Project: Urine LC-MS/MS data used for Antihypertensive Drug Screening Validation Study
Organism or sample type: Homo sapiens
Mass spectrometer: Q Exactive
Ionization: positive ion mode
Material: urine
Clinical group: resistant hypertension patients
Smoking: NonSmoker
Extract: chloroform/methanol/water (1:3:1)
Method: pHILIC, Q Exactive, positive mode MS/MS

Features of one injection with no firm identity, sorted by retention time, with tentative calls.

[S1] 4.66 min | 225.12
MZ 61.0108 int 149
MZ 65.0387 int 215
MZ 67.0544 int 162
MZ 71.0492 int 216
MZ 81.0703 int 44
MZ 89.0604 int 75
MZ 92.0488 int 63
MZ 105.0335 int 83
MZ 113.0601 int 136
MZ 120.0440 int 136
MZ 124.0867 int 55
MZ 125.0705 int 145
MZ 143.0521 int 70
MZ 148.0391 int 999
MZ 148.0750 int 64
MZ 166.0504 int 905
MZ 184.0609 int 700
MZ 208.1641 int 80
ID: Fragments with one fitting formula: 113.0601 C6H9O2+, 71.0492 C4H7O+, 67.0544 C5H7+.

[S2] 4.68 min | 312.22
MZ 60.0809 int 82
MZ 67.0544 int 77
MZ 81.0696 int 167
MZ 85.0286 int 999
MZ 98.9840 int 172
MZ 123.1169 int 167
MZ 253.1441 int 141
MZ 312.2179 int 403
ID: Fragments with one fitting formula: 123.1169 C9H15+, 85.0286 C4H5O2+, 81.0696 C6H9+, 67.0544 C5H7+, 60.0809 C3H10N+. Often a marker: 85.0286 (the acylcarnitine marker); isomers are possible.

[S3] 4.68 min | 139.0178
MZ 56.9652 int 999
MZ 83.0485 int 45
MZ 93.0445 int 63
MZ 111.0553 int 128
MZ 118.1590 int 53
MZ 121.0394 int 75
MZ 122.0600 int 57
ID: Likely inorganic or metal-containing ion. (p = 0.80)

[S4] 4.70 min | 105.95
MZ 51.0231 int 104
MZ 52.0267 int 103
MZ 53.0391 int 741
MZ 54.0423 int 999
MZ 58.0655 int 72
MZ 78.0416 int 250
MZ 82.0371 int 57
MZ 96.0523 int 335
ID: No annotation.

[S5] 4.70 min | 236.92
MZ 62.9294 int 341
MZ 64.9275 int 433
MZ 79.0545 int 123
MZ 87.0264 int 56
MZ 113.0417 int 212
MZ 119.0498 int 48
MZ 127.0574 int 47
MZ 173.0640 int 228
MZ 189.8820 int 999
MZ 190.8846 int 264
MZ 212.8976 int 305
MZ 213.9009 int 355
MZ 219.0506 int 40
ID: Likely inorganic or metal-containing ion. (p = 0.80)

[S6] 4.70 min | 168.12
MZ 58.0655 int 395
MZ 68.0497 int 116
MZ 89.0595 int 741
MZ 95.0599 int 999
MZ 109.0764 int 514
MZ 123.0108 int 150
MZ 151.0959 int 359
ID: No annotation.

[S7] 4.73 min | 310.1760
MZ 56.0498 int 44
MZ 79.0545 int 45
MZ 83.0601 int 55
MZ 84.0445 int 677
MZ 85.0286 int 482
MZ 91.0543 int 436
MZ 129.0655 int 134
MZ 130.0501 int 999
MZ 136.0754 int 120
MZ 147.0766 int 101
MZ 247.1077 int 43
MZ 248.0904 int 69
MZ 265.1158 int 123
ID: Fragments with one fitting formula: 147.0766 C5H11N2O3+, 136.0754 C8H10NO+, 130.0501 C5H8NO3+, 129.0655 C5H9N2O2+, 91.0543 C7H7+, 85.0286 C4H5O2+, 84.0445 C4H6NO+, 83.0601 C4H7N2+. Often a marker: 91.0543 (benzyl or tropylium), 84.0445 (glutamate or glutamine fragment); isomers are possible.

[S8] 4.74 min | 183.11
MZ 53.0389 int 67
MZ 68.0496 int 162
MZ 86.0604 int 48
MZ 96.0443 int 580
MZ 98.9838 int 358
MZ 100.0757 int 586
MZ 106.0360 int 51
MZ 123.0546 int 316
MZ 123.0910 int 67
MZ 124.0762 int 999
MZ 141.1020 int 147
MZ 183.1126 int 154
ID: Fragments with one fitting formula: 141.1020 C7H13N2O+, 100.0757 C5H10NO+.

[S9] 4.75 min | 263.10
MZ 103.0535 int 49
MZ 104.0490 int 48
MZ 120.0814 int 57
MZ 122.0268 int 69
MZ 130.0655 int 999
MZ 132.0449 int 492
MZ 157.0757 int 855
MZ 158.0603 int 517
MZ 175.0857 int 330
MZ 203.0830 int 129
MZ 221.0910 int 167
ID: No confident match or formula.

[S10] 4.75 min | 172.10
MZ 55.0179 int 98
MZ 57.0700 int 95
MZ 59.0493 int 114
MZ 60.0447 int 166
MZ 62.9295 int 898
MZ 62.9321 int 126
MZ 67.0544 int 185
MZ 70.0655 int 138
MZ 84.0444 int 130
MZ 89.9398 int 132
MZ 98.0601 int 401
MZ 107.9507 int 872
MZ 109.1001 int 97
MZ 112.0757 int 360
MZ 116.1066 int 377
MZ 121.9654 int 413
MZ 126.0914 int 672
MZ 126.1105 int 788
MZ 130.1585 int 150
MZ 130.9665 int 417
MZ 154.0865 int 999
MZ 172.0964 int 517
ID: Not annotated.

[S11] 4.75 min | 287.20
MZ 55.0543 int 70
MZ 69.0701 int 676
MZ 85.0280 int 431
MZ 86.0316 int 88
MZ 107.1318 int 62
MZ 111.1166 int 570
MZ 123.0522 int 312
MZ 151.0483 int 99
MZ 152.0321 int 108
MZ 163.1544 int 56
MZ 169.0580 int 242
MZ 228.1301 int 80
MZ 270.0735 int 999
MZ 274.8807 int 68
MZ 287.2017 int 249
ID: Fragments with one fitting formula: 111.1166 C8H15+, 85.0280 C4H5O2+, 69.0701 C5H9+, 55.0543 C4H7+.

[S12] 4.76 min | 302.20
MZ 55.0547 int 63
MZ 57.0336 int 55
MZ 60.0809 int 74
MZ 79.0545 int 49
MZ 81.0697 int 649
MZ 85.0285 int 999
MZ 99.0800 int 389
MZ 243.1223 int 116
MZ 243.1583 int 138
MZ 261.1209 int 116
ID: Fragments with one fitting formula: 99.0800 C6H11O+, 85.0285 C4H5O2+, 81.0697 C6H9+, 60.0809 C3H10N+, 57.0336 C3H5O+, 55.0547 C4H7+. Often a marker: 85.0285 (the acylcarnitine marker); isomers are possible.

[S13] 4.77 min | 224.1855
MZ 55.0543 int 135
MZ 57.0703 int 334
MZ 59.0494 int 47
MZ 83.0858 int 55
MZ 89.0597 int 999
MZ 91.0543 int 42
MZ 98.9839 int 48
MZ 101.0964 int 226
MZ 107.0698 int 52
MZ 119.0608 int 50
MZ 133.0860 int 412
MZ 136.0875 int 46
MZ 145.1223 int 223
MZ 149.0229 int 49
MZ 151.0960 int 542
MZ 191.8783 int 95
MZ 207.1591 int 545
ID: Fragments with one fitting formula: 107.0698 C4H11O3+.

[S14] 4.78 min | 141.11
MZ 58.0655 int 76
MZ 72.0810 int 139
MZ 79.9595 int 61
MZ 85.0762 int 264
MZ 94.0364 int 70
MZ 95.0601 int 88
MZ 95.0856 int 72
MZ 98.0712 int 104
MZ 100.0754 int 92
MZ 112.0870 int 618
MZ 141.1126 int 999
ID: Fragments with one fitting formula: 72.0810 C4H10N+, 58.0655 C3H8N+.

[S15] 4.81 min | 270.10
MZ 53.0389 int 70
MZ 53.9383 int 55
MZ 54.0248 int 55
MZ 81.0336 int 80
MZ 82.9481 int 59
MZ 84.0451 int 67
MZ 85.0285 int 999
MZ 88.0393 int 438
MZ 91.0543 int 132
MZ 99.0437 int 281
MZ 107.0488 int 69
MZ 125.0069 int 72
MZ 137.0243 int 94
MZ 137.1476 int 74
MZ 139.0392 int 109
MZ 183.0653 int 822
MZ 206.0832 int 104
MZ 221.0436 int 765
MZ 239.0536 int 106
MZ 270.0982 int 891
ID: Fragments with one fitting formula: 107.0488 C7H7O+, 99.0437 C5H7O2+, 91.0543 C7H7+, 88.0393 C3H6NO2+, 85.0285 C4H5O2+, 81.0336 C5H5O+, 53.0389 C4H5+.
